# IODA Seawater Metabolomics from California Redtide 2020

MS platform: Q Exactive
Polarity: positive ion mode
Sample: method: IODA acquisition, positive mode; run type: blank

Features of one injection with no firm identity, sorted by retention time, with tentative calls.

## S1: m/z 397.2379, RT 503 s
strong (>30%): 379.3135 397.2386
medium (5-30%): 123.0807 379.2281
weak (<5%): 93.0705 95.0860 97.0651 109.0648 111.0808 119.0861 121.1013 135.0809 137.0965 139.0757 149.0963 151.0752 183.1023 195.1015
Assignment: Losses from the precursor: H2O to 379.2281. Fragments with one fitting formula: 119.0861 C9H11+, 111.0808 C7H11O+, 97.0651 C6H9O+, 95.0860 C7H11+, 93.0705 C7H9+. No formula scored well. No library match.

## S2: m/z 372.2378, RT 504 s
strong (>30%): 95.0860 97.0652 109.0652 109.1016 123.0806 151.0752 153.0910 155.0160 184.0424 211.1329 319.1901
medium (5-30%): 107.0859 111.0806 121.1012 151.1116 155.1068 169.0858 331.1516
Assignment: Ion C19H34NO6+, likely [M+NH4]+ of C19H30O6; structure open. Estimated probability 0.95.

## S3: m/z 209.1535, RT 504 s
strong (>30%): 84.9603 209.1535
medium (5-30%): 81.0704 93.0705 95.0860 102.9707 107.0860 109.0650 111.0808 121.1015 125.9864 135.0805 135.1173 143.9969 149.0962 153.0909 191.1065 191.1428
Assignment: Losses from the precursor: H2O to 191.1428, C4H8 to 153.0909. Ion C13H21O2+, likely [M+H]+ of C13H20O2; structure open. Estimated probability 0.84.
Structure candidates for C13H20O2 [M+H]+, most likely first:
0.12 CC(=O)C=CC12OC1(C)CCCC2(C)C
0.88 not listed

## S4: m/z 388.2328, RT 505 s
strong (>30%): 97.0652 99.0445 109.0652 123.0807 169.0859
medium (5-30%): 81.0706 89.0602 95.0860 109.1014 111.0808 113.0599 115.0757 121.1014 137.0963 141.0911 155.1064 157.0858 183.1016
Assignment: Tentative composition C19H34NO7+. Estimated probability 0.59.

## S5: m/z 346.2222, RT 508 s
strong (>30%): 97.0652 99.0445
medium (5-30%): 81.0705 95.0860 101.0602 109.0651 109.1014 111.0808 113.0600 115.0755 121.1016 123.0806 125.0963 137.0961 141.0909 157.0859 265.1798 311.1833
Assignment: Ion C17H32NO6+, likely [M+NH4]+ of C17H28O6; structure open. Estimated probability 0.86.

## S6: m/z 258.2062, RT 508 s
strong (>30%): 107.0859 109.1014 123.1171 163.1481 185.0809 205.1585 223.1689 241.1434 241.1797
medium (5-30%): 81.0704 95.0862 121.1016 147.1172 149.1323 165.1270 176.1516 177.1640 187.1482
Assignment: Losses from the precursor: NH3 to 241.1797, H2O + NH3 to 223.1689. Ion C14H28NO3+, likely [M+NH4]+ of C14H24O3; structure open. Estimated probability 0.96.

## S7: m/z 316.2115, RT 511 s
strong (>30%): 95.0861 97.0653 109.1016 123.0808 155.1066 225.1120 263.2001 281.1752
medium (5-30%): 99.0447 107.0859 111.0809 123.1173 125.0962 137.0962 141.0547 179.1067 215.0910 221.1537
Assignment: Losses from the precursor: H2O + NH3 to 281.1752. Ion C16H30NO5+, likely [M+NH4]+ of C16H26O5; structure open. Estimated probability 0.96.

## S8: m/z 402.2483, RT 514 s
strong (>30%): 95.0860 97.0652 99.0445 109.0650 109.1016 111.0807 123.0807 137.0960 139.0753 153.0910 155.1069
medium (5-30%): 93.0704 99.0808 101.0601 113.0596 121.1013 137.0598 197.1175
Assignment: Tentative composition C20H36NO7+. Estimated probability 0.80.

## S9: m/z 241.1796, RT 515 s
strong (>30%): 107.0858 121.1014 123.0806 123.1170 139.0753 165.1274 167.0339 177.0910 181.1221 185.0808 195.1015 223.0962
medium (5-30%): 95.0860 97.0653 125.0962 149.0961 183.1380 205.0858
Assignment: Ion C14H25O3+, likely [M+H]+ of C14H24O3; structure open. Estimated probability 0.78.

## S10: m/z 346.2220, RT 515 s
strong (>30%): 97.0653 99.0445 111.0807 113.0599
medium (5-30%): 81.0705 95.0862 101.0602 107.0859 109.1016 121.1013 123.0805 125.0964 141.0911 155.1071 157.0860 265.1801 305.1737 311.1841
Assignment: Ion C17H32NO6+, likely [M+NH4]+ of C17H28O6; structure open. Estimated probability 0.87.

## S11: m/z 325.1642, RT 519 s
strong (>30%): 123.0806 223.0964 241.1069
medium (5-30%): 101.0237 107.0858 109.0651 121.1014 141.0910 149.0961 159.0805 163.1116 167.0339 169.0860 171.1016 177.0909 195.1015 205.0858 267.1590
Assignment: Ion C17H25O6+, likely [M+H]+ of C17H24O6; structure open. Estimated probability 0.71.

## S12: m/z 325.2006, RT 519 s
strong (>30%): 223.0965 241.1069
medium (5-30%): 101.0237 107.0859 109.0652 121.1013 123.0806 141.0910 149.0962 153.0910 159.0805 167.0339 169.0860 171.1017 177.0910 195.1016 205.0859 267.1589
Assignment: Tentative composition C18H29O5+. A better scan would help confirm this. Estimated probability 0.89.

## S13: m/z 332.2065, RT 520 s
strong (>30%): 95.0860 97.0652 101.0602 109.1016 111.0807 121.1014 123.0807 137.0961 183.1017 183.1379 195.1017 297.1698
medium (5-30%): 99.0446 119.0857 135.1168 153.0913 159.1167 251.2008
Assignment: Losses from the precursor: H2O + NH3 to 297.1698. Ion C16H30NO6+, likely [M+NH4]+ of C16H26O6; structure open. Estimated probability 0.86.

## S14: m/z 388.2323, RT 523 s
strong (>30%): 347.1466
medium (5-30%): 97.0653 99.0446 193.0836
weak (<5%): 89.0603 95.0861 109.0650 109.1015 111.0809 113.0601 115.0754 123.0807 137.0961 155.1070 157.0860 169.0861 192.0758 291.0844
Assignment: Tentative composition C19H34NO7+. Much of the strong signal is not assigned to this ion.

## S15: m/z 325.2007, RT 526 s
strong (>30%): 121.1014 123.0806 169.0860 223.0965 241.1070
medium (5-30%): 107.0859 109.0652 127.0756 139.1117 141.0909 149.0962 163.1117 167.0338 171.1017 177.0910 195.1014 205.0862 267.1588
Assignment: Tentative composition C18H29O5+. A better scan would help confirm this. Estimated probability 0.84.

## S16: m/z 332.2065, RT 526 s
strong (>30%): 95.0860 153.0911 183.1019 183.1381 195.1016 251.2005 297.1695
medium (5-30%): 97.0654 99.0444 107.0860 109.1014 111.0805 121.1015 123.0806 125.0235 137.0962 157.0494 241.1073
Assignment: Losses from the precursor: H2O + NH3 to 297.1695. Ion C16H30NO6+, likely [M+NH4]+ of C16H26O6; structure open. Estimated probability 0.89.

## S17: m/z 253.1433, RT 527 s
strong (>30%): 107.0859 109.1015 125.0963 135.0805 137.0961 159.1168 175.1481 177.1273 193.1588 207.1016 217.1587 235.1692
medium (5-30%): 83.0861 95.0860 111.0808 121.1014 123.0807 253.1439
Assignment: Losses from the precursor: C2H6O to 207.1016, C6H10O4 to 107.0859. Ion formula C14H21O4+; adduct and structure open. Estimated probability 0.98.

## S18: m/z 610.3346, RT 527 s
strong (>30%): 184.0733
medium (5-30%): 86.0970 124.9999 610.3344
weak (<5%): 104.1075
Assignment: Tentatively the lipid PS 22:1;O (C28H52NO11P, [M+H]+). A better scan would help confirm this. Estimated probability 0.65.

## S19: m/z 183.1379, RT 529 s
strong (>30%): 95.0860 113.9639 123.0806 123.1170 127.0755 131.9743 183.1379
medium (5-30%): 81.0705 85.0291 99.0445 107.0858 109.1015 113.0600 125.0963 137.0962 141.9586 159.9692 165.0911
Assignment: Losses from the precursor: C4H8 to 127.0755, C2H4O2 to 123.1170. Ion C11H19O2+, likely [M+H]+ of C11H18O2; structure open. Estimated probability 0.74.

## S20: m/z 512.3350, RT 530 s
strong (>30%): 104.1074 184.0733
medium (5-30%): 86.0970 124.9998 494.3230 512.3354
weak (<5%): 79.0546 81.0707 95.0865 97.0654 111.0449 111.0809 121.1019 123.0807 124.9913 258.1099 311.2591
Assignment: Tentatively the lipid LPC 16:0;O (C24H50NO8P, [M+H]+). Estimated probability 0.98.

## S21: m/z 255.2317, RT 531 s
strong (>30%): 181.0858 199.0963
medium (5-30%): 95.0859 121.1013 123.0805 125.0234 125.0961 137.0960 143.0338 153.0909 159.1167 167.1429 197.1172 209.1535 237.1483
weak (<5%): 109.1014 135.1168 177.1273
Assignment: Tentative composition C16H31O2+. Much of the strong signal is not assigned to this ion.

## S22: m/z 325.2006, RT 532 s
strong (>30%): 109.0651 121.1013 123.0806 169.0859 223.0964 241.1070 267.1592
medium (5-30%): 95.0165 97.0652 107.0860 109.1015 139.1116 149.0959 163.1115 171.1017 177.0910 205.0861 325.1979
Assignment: Ion formula C18H29O5+; adduct and structure open. A better scan would help confirm this. Estimated probability 0.97.

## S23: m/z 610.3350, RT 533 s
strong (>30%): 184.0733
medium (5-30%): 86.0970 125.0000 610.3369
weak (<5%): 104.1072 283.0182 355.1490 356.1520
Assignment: Tentatively the lipid PS 22:1;O (C28H52NO11P, [M+H]+). Estimated probability 0.80.

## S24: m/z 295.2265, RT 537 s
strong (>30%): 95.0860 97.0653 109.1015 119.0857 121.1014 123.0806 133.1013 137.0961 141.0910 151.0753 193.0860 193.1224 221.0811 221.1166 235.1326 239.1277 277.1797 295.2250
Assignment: Fragments with one fitting formula: 119.0857 C9H11+, 109.1015 C8H13+, 97.0653 C6H9O+, 95.0860 C7H11+. No formula scored well. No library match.

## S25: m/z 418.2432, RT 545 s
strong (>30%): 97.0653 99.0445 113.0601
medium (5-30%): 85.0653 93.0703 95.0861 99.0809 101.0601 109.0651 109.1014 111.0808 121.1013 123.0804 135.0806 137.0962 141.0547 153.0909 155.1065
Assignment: Tentative composition C20H36NO8+. Estimated probability 0.80.
